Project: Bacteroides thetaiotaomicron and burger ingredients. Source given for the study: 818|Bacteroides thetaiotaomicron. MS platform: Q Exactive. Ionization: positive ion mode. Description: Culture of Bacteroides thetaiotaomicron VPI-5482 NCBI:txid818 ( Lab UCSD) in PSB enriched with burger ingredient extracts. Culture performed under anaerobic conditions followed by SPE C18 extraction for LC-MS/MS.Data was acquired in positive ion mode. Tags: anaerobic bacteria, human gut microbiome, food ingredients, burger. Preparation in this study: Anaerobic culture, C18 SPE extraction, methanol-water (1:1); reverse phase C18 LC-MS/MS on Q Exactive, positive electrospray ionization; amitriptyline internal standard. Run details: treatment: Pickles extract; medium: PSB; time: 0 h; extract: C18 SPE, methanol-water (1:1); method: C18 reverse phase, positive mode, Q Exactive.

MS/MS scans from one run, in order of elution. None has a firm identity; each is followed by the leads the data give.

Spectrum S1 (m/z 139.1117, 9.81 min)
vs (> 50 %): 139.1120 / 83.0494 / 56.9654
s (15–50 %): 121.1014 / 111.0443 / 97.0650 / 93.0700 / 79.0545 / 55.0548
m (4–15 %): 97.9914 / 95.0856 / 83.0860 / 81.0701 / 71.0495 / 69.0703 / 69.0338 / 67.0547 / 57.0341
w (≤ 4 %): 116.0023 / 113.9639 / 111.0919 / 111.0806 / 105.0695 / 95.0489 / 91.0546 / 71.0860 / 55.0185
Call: Losses from the precursor: H2O to 121.1014, C3H6 to 97.0650, C2H6O to 93.0700, C4H8 to 83.0494. The ion is C9H15O+. (p = 1.00)

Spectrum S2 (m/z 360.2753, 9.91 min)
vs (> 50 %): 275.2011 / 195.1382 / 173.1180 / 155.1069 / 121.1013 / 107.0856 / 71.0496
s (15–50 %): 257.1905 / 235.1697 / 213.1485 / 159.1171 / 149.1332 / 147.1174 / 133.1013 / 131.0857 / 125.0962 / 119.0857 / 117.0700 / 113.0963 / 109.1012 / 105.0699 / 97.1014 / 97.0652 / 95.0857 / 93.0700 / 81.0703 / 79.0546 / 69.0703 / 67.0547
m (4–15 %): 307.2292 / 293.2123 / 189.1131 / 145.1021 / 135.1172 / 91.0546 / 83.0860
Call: Likely formula C19H34O5 ([M+NH4]+, ion C19H38NO5+). (p = 0.88)

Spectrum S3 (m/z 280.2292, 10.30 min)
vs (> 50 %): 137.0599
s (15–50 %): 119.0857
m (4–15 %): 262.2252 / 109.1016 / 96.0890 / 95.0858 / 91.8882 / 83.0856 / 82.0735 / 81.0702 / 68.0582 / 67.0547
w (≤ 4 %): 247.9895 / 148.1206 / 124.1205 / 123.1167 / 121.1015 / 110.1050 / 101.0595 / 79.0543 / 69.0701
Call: By mass alone: 119.0857 C9H11+, 109.1016 C8H13+, 95.0858 C7H11+, 81.0702 C6H9+, 67.0547 C5H7+. Formula: undetermined. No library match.

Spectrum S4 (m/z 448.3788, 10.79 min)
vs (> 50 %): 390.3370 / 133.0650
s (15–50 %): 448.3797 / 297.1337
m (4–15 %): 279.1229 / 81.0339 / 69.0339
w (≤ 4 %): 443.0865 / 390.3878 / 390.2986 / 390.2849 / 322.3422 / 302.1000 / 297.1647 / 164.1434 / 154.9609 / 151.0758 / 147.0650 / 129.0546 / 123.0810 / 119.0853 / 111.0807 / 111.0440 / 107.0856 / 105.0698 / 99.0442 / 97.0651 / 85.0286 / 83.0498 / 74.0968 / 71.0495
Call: Best ion formula, uncertain: C28H50NO3+. (p = 0.79)

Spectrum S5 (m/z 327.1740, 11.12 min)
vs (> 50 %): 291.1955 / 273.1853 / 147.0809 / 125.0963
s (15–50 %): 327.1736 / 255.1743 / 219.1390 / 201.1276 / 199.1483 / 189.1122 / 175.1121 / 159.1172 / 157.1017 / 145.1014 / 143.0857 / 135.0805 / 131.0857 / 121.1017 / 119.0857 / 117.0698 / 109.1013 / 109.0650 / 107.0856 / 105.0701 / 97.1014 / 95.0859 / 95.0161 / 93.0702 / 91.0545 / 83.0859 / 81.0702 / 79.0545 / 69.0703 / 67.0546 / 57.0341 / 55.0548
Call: Best ion formula, uncertain: C18H28ClO3+. (p = 0.78)

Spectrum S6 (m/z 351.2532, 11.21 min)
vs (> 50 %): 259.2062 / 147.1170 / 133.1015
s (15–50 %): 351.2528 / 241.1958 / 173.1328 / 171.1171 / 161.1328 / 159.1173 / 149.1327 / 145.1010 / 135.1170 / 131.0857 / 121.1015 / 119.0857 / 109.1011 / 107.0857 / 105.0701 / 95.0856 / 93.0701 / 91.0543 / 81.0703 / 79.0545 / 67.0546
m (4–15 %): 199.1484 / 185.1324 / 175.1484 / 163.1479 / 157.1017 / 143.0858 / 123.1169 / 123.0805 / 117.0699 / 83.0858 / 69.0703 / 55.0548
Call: Likely formula C21H34O4 ([M+H]+, ion C21H35O4+). (p = 0.93)

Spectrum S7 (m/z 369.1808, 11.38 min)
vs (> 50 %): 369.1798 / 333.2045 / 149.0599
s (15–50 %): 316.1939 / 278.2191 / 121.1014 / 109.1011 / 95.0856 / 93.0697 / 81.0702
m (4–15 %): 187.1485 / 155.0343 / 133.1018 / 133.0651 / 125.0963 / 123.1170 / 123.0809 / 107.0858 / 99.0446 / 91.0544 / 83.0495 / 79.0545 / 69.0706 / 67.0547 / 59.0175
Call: Losses from the precursor: HCl to 333.2045. Best ion formula, uncertain: C18H31ClNaO4+. This ion alone may not settle the call. (p = 0.70)

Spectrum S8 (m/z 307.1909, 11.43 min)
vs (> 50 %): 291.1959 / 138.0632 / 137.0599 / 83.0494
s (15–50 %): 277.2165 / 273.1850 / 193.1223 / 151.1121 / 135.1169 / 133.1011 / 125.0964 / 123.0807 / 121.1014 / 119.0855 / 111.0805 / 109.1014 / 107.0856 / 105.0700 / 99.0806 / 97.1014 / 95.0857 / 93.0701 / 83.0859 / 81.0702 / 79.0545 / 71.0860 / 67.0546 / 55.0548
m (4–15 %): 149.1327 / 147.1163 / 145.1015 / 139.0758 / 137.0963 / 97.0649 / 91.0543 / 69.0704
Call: The ion is C18H27O4+. (p = 1.00)
